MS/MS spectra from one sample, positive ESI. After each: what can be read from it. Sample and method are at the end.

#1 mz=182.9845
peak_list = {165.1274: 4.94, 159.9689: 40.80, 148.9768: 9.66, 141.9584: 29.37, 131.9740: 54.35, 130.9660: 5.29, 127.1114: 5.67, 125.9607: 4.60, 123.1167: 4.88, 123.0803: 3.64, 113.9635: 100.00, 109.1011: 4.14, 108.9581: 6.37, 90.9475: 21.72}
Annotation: Reads as inorganic or metal-containing ion. Eluted at 3.6 min.

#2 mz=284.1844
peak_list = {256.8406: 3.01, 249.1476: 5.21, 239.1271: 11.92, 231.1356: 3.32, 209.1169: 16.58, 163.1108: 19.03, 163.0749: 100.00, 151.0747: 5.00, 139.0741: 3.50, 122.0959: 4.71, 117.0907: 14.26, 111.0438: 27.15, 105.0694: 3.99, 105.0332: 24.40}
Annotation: Best ion formula, uncertain: C15H26NO4+. Eluted at 3.5 min.
Annotated peaks: 105.0332: C7H5O+; 111.0438: C6H7O2+; 117.0907: C6H13O2+; 151.0747: C9H11O2+; 163.1108: C11H15O+; 209.1169: C12H17O3+; 239.1271: C13H19O4+; 249.1476: C15H21O3+
Chance of each structure for C15H22O4 [M+NH4]+: 2-(2-ethoxypropoxy)propyl benzoate, CCOC(C)COC(C)COC(=O)c1ccccc1 0.11; not listed 0.89

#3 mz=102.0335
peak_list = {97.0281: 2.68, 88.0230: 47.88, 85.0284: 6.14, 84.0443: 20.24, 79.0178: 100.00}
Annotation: Best ion formula, uncertain: C7H4N+. This ion alone may not settle the call. Much of the strong signal is not assigned to this ion. Eluted at 3.5 min.

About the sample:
Organism: Homo sapiens
Acquired on: Q Exactive
Study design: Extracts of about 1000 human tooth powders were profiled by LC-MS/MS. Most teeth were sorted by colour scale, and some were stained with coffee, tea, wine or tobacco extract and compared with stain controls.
Material: tooth powder
Extract: methanol-water (1:1)
Clinical group: no disease reported
Method: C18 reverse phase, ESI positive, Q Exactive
Project: phase2 1000 teeth
